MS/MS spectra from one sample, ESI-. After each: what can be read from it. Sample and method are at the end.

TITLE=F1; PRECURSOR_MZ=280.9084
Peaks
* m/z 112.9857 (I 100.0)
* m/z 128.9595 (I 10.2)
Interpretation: Reads as inorganic or metal-containing ion. (p = 0.65). Retention time: 5.9 min. CE 37.

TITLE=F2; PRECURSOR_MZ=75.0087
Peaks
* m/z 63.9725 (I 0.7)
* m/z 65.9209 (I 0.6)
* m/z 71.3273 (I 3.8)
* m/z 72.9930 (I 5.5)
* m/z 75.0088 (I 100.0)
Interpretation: Composition C2H3O3-; not identified further. Possibly formed in the source. Retention time: 5.9 min. CE 37.

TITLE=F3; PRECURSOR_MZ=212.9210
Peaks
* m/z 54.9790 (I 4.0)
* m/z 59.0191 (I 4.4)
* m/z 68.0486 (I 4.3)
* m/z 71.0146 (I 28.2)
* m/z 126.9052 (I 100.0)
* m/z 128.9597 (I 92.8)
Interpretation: Reads as inorganic or metal-containing ion. (p = 0.65). Retention time: 5.9 min. CE 37.

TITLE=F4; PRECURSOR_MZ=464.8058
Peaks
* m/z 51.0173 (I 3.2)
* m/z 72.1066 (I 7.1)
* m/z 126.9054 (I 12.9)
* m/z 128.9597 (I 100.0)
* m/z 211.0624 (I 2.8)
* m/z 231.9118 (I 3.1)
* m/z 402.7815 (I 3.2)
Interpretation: Reads as inorganic or metal-containing ion. (p = 0.65). Retention time: 5.9 min. CE 37.

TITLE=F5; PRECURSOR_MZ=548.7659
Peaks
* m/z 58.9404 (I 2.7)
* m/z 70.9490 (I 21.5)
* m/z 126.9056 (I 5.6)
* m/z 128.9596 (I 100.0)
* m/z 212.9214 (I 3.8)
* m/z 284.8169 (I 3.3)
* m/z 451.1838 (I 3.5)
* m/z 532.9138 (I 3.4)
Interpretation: Reads as inorganic or metal-containing ion. (p = 0.80). Retention time: 5.9 min. CE 37.

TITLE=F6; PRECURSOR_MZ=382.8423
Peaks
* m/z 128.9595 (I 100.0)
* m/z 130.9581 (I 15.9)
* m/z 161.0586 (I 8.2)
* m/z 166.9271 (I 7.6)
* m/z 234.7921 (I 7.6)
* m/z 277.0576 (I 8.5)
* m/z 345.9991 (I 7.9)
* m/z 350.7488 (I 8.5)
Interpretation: Reads as inorganic or metal-containing ion. (p = 0.65). Retention time: 5.9 min. CE 37.

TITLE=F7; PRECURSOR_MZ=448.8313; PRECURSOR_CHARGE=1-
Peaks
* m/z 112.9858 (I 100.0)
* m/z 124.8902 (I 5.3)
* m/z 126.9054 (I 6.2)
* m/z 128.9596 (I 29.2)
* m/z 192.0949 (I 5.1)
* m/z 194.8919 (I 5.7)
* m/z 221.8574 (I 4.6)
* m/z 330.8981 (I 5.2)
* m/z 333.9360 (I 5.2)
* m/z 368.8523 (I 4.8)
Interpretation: Reads as inorganic or metal-containing ion. A better scan would help confirm this. (p = 0.78). Retention time: 5.9 min. CE 37.

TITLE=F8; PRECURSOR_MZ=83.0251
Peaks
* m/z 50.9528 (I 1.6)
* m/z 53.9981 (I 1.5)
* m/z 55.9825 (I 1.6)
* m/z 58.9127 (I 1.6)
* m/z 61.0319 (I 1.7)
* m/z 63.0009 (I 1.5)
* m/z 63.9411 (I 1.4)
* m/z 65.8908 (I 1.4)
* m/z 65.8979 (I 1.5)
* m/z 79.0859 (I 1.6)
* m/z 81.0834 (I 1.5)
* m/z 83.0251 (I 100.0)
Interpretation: Ion C3H3N2O-, likely [M-H]- of C3H4N2O; structure open. Retention time: 6.0 min. CE 37.

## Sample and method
Source: Mus musculus
Instrument: Thermo Q Exactive Plus Orbitrap
Time: 60 min after glutamine
Genotype: GLS2 knockout
Material: primary hepatocytes
Treatment: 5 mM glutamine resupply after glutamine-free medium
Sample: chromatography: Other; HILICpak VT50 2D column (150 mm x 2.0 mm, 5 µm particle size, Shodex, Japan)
Project: GLS2KO vs WT mouse hepatocytes
